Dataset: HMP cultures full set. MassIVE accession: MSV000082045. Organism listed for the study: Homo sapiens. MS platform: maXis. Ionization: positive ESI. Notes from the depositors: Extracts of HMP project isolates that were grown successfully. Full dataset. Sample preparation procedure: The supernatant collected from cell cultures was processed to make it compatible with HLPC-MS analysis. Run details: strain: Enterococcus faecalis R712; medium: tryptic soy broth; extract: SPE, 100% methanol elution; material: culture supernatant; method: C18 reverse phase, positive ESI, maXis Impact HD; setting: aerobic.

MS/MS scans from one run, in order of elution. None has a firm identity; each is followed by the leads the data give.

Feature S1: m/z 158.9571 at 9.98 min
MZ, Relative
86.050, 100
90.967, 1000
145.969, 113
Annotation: Best ion formula, uncertain: C5H3O2S2+.

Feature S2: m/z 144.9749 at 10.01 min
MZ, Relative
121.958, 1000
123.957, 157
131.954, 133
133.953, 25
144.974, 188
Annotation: Likely inorganic or metal-containing ion.

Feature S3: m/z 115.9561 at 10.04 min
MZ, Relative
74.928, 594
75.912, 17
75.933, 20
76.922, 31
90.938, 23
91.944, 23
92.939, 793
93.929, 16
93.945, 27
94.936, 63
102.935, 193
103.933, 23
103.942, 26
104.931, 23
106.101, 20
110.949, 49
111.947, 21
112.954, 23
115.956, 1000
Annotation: Likely inorganic or metal-containing ion.

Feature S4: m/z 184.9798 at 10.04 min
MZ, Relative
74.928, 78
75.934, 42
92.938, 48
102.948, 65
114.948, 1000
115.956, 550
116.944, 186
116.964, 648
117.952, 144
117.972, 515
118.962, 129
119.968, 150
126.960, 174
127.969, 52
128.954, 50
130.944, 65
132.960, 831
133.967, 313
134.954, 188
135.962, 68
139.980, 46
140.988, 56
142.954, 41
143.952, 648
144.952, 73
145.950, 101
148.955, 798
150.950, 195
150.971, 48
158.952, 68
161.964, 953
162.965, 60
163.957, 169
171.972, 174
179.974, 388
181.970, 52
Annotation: Likely inorganic or metal-containing ion.

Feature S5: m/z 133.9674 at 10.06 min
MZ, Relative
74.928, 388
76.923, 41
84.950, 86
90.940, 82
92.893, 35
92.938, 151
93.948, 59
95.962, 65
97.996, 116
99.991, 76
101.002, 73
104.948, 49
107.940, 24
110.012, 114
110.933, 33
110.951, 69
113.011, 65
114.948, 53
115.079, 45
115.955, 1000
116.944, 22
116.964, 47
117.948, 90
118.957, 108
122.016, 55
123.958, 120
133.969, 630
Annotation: Likely inorganic or metal-containing ion.

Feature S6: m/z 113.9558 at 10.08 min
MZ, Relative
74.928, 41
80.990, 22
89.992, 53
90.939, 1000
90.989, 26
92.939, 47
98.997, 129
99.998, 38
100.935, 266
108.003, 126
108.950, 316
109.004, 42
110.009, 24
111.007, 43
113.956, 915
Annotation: Likely inorganic or metal-containing ion.

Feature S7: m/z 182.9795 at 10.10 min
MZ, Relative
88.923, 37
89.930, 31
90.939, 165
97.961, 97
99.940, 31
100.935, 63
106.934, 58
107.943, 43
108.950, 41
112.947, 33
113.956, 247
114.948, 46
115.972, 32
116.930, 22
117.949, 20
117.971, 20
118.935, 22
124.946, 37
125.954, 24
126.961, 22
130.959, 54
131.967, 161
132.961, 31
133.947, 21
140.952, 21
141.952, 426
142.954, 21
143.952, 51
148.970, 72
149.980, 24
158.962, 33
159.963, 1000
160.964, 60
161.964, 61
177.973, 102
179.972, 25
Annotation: Likely inorganic or metal-containing ion.

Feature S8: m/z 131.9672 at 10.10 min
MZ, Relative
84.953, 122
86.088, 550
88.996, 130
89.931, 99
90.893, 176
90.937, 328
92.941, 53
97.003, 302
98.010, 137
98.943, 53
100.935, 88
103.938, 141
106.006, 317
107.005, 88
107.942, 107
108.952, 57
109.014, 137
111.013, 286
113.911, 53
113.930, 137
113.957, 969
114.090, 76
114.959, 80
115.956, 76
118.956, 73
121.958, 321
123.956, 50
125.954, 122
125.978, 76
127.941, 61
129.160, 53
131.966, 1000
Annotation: Likely inorganic or metal-containing ion. A better scan would help confirm this.

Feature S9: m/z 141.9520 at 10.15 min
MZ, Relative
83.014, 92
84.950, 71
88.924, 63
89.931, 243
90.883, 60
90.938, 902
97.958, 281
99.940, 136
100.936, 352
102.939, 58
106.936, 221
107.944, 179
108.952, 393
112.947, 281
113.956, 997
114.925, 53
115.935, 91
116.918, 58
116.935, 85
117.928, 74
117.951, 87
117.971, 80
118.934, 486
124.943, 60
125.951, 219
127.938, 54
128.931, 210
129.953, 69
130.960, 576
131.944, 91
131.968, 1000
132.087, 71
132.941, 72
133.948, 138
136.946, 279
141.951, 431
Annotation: Likely inorganic or metal-containing ion.

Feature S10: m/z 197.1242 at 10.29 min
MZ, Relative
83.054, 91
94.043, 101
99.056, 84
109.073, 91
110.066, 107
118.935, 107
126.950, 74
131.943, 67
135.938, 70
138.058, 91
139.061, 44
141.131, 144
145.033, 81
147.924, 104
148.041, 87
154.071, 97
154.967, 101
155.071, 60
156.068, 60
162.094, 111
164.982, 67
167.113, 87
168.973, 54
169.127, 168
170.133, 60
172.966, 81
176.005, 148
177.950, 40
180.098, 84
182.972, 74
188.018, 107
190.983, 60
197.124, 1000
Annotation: Losses from the precursor: NH3 to 180.098, CH2O to 167.113.

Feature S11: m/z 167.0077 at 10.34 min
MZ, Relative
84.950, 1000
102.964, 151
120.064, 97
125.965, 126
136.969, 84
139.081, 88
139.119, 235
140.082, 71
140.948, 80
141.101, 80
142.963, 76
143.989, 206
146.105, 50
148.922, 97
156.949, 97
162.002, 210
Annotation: Likely inorganic or metal-containing ion.

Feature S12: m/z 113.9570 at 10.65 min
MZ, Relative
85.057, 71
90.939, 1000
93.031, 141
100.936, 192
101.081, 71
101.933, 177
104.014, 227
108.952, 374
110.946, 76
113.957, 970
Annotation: Likely inorganic or metal-containing ion.

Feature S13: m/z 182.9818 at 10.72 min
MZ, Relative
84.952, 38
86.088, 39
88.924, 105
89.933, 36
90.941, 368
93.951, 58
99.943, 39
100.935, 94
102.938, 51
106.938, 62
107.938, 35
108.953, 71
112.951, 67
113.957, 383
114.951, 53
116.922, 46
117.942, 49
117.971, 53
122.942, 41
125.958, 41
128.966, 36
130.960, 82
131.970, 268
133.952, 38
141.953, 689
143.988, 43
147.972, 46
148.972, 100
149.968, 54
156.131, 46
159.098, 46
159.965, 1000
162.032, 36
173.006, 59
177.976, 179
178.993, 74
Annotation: Likely inorganic or metal-containing ion.

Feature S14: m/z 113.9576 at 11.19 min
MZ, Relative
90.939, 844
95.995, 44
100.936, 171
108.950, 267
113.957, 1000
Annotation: Likely inorganic or metal-containing ion.

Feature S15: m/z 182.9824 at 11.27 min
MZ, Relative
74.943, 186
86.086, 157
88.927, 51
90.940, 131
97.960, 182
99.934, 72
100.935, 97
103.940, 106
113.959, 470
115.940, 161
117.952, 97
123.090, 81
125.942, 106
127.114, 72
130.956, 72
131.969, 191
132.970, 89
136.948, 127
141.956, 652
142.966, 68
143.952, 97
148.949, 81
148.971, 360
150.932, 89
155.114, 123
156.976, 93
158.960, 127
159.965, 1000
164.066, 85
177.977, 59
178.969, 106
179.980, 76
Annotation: Likely inorganic or metal-containing ion. A better scan would help confirm this.
